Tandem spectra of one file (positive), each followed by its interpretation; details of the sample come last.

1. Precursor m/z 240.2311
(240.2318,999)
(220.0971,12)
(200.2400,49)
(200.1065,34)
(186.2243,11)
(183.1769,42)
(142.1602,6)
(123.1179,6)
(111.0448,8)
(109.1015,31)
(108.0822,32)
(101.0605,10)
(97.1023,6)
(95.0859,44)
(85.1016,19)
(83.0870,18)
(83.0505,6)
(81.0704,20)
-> Ion formula C15H30NO+; adduct and structure open. It comes off at 4.7 min.

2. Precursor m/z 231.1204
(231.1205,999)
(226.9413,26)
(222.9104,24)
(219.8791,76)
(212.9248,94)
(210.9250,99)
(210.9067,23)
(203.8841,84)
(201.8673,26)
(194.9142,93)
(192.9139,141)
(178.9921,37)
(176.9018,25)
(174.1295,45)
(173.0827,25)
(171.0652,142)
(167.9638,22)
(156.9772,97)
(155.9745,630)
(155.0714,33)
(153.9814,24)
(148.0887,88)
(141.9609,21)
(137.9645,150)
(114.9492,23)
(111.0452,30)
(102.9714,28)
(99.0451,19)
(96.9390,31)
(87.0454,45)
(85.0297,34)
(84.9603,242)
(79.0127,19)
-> Tentative composition C9H20NaO5+. This ion alone may not settle the call. It comes off at 11.0 min.

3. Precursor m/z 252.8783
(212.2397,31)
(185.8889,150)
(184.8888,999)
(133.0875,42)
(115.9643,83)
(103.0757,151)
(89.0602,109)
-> Likely inorganic or metal-containing ion. Estimated probability 0.80. It comes off at 10.9 min.

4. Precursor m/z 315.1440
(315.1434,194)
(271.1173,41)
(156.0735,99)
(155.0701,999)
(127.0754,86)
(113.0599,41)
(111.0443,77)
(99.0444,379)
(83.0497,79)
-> Formula candidates: C15H23O7+ (score 0.78, explains 86%). Top candidate: [M+H]+ of C15H22O7. Assuming C15H23O7+: fragments: 271.1173 C13H19O6+, 127.0754 C7H11O2+, 113.0599 C6H9O2+, 111.0443 C6H7O2+, 99.0444 C5H7O2+, 83.0497 C5H7O+. It comes off at 4.8 min.

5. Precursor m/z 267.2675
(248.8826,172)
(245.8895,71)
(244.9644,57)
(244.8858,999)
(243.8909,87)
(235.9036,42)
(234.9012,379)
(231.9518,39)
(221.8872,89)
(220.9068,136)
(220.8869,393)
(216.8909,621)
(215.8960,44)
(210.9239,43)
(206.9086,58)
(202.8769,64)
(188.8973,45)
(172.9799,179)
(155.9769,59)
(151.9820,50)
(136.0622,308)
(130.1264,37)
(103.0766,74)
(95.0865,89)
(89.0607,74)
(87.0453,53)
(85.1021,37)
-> Tentative composition C18H35O+. This scan alone may not settle the call. Much of the strong signal is not assigned to this ion. It comes off at 0.2 min.

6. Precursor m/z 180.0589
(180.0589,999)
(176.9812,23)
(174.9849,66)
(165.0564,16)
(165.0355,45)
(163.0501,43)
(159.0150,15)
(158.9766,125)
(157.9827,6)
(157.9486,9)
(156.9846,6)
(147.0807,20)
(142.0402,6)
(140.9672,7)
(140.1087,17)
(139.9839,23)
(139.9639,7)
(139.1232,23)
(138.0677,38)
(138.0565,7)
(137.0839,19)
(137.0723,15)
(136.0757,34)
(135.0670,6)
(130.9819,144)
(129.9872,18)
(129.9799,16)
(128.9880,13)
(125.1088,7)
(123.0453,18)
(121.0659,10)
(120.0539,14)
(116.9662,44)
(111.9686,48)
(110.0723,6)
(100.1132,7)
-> No confident match or formula. It comes off at 0.7 min.

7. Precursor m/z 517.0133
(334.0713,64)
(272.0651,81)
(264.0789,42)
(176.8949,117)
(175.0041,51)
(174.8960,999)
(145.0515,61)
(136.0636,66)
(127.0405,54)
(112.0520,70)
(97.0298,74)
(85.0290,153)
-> Likely inorganic or metal-containing ion. This scan alone may not settle the call. Estimated probability 0.51. It comes off at 0.4 min.

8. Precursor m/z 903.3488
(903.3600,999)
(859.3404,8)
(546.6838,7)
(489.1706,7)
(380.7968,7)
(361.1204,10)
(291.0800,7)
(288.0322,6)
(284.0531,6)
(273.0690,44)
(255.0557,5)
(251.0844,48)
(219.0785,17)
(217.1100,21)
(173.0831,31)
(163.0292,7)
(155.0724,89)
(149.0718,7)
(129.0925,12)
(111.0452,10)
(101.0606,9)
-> Low-mass fragments fit 111.0452 C6H7O2+, 101.0606 C5H9O2+. It comes off at 5.5 min.

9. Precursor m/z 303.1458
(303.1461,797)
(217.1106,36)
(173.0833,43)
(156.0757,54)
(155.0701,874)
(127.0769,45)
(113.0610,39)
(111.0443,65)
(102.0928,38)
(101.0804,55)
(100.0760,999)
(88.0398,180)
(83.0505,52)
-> Formula candidates: C15H19N4O3+ (score 0.47, explains 85%); C13H24N2O4P+ (score 0.09, explains 82%). Low-mass fragments fit 88.0398 C3H6NO2+, 83.0505 C5H7O+. It comes off at 2.3 min.

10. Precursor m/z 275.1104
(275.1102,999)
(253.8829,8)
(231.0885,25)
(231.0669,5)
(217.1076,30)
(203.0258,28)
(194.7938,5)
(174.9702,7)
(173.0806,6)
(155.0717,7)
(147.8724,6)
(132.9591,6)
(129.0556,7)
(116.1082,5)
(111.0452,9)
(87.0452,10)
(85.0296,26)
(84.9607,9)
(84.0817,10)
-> Low-mass fragments fit 111.0452 C6H7O2+, 87.0452 C4H7O2+, 85.0296 C4H5O2+, 84.0817 C5H10N+. Possible markers: 84.0817 (lysine or pipecolate immonium). It comes off at 0.9 min.

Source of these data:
Sample origin: Homo sapiens
MS platform: Q Exactive
Study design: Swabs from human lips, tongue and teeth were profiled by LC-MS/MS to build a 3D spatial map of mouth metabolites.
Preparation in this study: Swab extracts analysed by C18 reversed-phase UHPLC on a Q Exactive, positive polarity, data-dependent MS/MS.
Material: mouth swab
Method: C18 RP-UHPLC, Q Exactive, positive mode
Dataset: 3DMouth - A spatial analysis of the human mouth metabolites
